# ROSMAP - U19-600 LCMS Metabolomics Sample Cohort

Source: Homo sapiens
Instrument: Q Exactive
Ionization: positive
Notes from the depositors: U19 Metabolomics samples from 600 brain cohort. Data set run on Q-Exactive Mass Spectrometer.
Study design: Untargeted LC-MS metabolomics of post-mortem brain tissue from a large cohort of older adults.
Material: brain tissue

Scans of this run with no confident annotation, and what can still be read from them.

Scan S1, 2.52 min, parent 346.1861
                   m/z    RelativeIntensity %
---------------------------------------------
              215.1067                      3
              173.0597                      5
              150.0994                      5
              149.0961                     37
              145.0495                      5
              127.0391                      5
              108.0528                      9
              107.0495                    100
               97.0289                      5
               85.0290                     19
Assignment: Tentatively Rhododendrin, CC(CCc1ccc(O)cc1)OC1OC(CO)C(O)C(O)C1O or a related isomer (C16H24O7, [M+NH4]+).
Annotated peaks: 85.0290: C4H5O2+; 97.0289: C5H5O2+; 107.0495: C7H7O+; 127.0391: C6H7O3+; 145.0495: C6H9O4+; 149.0961: C10H13O+; 173.0597: C11H9O2+
Chance of each structure for C16H24O7 [M+NH4]+: Rhododendrin, CC(CCc1ccc(O)cc1)OC1OC(CO)C(O)C(O)C1O: 0.70; CC(O)CCc1ccc(OC2OC(CO)C(O)C(O)C2O)cc1: 0.06; something else: 0.24

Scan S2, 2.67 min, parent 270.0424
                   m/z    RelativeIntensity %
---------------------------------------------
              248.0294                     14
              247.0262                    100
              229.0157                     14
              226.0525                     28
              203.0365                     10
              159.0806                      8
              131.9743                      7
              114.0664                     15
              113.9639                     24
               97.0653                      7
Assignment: Probably not a sample metabolite as such: iron adduct ion, FeC10H16NO4+.

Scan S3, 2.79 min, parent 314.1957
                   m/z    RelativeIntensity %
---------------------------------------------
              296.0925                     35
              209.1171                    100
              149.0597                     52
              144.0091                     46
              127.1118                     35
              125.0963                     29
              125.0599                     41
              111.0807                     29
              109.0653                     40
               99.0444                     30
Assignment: The ion is C16H28NO5+. This scan alone may not settle the call.
Annotated peaks: 99.0444: C5H7O2+; 109.0653: C7H9O+; 111.0807: C7H11O+; 125.0599: C7H9O2+; 125.0963: C8H13O+; 127.1118: C8H15O+; 149.0597: C9H9O2+; 209.1171: C12H17O3+

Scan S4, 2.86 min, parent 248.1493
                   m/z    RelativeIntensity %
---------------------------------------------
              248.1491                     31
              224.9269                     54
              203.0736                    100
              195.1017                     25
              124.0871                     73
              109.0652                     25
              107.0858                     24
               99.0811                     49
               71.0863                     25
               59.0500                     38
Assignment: Likely formula C11H18O5 ([M+NH4]+, ion C11H22NO5+). This scan alone may not settle the call.
Annotated peaks: 59.0500: C3H7O+; 71.0863: C5H11+; 99.0811: C6H11O+; 107.0858: C8H11+; 109.0652: C7H9O+; 195.1017: C11H15O3+ (2 H2O + NH3 lost); 248.1491: C11H22NO5+ (precursor)
Chance of each structure for C11H18O5 [M+NH4]+: 3-oxoundecanedioic acid, O=C(O)CCCCCCCC(=O)CC(=O)O (in silico): 0.06; 5-oxoundecanedioic acid, O=C(O)CCCCCC(=O)CCCC(=O)O: 0.04; something else: 0.90

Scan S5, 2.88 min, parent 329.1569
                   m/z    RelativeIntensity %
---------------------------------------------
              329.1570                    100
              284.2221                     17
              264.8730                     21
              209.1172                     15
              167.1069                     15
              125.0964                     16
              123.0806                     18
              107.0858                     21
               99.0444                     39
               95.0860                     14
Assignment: Best ion formula, uncertain: C14H26NaO7+. This spectrum alone may not be enough to confirm it.
Annotated peaks: 95.0860: C7H11+; 99.0444: C5H7O2+; 107.0858: C8H11+; 123.0806: C8H11O+; 125.0964: C8H13O+; 167.1069: C10H15O2+; 209.1172: C12H17O3+; 329.1570: C14H26NaO7+ (precursor)

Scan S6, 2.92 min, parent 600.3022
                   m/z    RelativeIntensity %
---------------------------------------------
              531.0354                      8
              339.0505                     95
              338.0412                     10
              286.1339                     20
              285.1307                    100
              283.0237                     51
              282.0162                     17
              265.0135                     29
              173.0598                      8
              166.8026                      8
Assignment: The ion is C29H46NO12+. This scan alone may not settle the call.

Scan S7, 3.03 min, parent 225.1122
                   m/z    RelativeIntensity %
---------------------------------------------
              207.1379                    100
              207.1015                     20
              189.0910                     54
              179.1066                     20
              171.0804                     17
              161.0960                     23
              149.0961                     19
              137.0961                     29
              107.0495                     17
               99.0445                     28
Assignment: Likely formula C12H16O4 ([M+H]+, ion C12H17O4+).
Annotated peaks: 99.0445: C5H7O2+; 107.0495: C7H7O+; 137.0961: C9H13O+ (C3H4O3 lost); 149.0961: C10H13O+ (C2H4O3 lost); 161.0960: C11H13O+ (CH2O2 + H2O lost); 171.0804: C12H11O+ (3 H2O lost); 179.1066: C11H15O2+ (CH2O2 lost); 189.0910: C12H13O2+ (2 H2O lost); 207.1015: C12H15O3+ (H2O lost)

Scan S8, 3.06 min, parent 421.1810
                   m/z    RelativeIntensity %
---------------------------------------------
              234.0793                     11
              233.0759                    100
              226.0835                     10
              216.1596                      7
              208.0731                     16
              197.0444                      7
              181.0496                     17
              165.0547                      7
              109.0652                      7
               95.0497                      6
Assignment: Fragments with one fitting formula: 109.0652 C7H9O+, 95.0497 C6H7O+.

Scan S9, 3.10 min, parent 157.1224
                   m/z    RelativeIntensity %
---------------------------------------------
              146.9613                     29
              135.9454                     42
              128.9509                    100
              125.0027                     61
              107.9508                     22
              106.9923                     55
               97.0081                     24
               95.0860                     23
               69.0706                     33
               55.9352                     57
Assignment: The ion is C9H17O2+. This scan alone may not settle the call. Some main peaks are unassigned, so the spectrum may be mixed.

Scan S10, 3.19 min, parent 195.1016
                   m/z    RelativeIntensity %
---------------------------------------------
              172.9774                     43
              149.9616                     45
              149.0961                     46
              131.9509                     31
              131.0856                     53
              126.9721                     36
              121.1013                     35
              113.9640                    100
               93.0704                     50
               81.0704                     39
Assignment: Best ion formula, uncertain: C11H15O3+. This scan alone may not settle the call.
Annotated peaks: 81.0704: C6H9+; 93.0704: C7H9+; 121.1013: C9H13+ (C2H2O3 lost); 131.0856: C10H11+ (CH2O2 + H2O lost); 149.0961: C10H13O+ (CH2O2 lost)

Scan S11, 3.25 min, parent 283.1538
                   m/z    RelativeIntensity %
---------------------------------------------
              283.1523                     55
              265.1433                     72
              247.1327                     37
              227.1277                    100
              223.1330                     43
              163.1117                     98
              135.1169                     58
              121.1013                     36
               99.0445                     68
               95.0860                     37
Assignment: Losses from the precursor: H2O to 265.1433, 2 H2O to 247.1327, C2H4O2 to 223.1330, C6H10O5 to 121.1013. Fragments with one fitting formula: 135.1169 C10H15+, 121.1013 C9H13+, 99.0445 C5H7O2+, 95.0860 C7H11+.

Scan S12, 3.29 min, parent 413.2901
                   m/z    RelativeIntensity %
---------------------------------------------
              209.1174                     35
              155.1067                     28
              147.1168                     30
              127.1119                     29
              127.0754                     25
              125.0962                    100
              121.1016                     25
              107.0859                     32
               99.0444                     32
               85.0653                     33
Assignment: Best ion formula, uncertain: C23H41O6+.
Annotated peaks: 85.0653: C5H9O+; 99.0444: C5H7O2+; 107.0859: C8H11+; 121.1016: C9H13+; 125.0962: C8H13O+; 127.0754: C7H11O2+; 127.1119: C8H15O+; 147.1168: C11H15+; 155.1067: C9H15O2+; 209.1174: C12H17O3+

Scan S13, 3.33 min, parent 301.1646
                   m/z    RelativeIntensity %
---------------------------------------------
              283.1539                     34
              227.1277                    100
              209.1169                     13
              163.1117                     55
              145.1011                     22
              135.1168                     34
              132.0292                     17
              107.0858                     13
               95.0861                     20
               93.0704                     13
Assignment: Likely formula C15H24O6 ([M+H]+, ion C15H25O6+).
Annotated peaks: 93.0704: C7H9+; 95.0861: C7H11+; 107.0858: C8H11+; 135.1168: C10H15+; 145.1011: C11H13+; 163.1117: C11H15O+; 209.1169: C12H17O3+ (C3H8O3 lost); 227.1277: C12H19O4+ (C3H6O2 lost); 283.1539: C15H23O5+ (H2O lost)

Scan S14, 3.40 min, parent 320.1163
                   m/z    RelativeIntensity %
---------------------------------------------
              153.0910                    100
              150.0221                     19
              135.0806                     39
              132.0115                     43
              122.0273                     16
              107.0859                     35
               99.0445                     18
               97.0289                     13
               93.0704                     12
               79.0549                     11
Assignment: Likely formula C13H21NO6S ([M+H]+, ion C13H22NO6S+).
Annotated peaks: 79.0549: C6H7+; 93.0704: C7H9+; 97.0289: C5H5O2+; 99.0445: C5H7O2+; 107.0859: C8H11+; 122.0273: C3H8NO2S+; 132.0115: C4H6NO2S+; 135.0806: C9H11O+; 150.0221: C4H8NO3S+; 153.0910: C9H13O2+

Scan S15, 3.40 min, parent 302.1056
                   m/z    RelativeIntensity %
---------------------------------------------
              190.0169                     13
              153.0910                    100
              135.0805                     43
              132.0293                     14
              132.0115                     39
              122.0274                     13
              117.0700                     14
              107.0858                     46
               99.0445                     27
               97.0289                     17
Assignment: Best ion formula, uncertain: C13H20NO5S+.
Annotated peaks: 97.0289: C5H5O2+; 99.0445: C5H7O2+; 107.0858: C8H11+; 117.0700: C9H9+; 122.0274: C3H8NO2S+; 132.0115: C4H6NO2S+; 132.0293: C4H6NO4+; 135.0805: C9H11O+; 153.0910: C9H13O2+; 190.0169: C6H8NO4S+
